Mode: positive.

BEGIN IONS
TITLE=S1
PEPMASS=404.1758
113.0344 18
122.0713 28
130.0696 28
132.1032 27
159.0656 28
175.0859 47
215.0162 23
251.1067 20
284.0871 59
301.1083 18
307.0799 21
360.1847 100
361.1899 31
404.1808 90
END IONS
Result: By mass alone: 132.1032 C6H14NO2+, 122.0713 C6H8N3+, 113.0344 C4H5N2O2+. RT = 0.7 min

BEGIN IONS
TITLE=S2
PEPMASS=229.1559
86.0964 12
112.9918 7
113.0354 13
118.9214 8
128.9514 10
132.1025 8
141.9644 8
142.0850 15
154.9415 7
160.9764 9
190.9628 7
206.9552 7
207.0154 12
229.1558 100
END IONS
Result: By mass alone: 132.1025 C6H14NO2+, 113.0354 C4H5N2O2+, 86.0964 C5H12N+. Commonly read as 86.0964 (leucine or isoleucine immonium), though other structures fit. RT = 0.7 min

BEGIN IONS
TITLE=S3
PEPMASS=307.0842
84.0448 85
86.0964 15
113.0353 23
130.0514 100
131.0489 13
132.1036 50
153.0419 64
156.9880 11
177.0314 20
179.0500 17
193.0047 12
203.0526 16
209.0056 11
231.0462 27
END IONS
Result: By mass alone: 113.0353 C4H5N2O2+, 86.0964 C5H12N+, 84.0448 C4H6NO+. Commonly read as 84.0448 (glutamate or glutamine fragment), though other structures fit. RT = 0.6 min

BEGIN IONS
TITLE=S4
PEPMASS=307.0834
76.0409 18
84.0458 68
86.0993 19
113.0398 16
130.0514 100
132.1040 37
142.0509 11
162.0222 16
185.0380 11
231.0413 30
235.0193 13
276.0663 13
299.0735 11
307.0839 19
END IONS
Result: By mass alone: 142.0509 C6H8NO3+, 113.0398 C9H5+. RT = 0.6 min

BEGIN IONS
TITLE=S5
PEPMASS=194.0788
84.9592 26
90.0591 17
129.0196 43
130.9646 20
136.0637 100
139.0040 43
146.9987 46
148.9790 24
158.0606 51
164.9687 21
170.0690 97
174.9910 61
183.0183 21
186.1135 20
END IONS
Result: No annotation. RT = 0.7 min

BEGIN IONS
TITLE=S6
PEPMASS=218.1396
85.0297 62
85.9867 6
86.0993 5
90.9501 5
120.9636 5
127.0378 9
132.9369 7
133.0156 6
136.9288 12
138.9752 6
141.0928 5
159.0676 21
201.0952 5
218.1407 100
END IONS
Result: Ion formula C10H20NO4+; adduct and structure open. A better scan would help confirm this. RT = 0.7 min

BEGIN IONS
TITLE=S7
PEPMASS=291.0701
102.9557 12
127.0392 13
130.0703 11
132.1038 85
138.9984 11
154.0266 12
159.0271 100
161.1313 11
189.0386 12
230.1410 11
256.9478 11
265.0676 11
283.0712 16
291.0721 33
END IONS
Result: Tentative composition C10H12N4NaO5+. A better scan would help confirm this. RT = 0.7 min

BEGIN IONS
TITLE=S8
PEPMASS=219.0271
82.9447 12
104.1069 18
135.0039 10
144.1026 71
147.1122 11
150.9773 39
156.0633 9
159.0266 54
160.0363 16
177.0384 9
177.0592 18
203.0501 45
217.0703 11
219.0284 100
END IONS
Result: Not annotated. RT = 0.3 min

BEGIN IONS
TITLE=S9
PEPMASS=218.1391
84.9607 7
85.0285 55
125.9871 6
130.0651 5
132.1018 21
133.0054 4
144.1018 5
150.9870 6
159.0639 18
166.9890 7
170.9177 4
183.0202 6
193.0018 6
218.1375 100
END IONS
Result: By mass alone: 85.0285 C4H5O2+. RT = 0.6 min

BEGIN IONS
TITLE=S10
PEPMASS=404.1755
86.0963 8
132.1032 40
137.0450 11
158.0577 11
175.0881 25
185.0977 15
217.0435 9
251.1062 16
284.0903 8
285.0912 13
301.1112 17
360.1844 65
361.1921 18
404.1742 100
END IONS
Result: By mass alone: 132.1032 C6H14NO2+, 86.0963 C5H12N+. RT = 0.6 min

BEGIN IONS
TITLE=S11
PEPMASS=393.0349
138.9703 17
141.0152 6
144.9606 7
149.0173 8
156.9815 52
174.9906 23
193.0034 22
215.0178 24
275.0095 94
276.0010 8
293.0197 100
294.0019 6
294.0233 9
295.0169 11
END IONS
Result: Likely metal adduct ion. RT = 0.5 min

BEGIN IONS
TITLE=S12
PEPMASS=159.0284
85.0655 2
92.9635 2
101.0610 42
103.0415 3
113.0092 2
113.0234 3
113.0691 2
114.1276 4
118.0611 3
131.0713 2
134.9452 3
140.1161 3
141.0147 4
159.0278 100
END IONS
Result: By mass alone: 113.0234 C5H5O3+. RT = 0.4 min

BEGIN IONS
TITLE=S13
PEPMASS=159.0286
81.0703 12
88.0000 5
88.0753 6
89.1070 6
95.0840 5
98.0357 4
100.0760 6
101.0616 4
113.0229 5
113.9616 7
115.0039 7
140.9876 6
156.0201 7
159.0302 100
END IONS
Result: Losses from the precursor: CH2O2 to 113.0229. By mass alone: 115.0039 C4H3O4+. RT = 0.5 min

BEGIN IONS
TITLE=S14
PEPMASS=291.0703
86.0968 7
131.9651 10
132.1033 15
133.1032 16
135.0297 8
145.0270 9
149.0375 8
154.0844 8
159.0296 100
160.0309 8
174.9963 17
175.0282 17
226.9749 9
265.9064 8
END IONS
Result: Likely Inosine, O=c1nc[nH]c2c1ncn2C1OC(CO)C(O)C1O (C10H12N4O5, [M+Na]+). Another ion of the same compound would help confirm this. RT = 0.7 min.
Annotated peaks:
- 175.0282: C9H5NO3+•
- 159.0296: C6H7O5+
- 145.0270: C7H6NaO2+
- 135.0297: C4H7O5+

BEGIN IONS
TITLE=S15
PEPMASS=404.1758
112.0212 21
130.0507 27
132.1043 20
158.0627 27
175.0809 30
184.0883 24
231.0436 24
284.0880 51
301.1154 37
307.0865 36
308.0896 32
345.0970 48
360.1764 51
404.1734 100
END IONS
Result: By mass alone: 130.0507 C5H8NO3+. RT = 0.7 min

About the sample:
Organism or sample type: Mus musculus
Mass spectrometer: maXis 4G
Study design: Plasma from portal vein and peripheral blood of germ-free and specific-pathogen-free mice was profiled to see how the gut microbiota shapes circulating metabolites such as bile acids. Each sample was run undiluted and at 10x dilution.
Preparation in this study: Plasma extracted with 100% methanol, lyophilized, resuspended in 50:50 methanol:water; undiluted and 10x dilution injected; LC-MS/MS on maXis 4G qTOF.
Sample metadata: extract: methanol; setting: specific-pathogen-free; dose: undiluted; material: peripheral blood plasma
Dataset: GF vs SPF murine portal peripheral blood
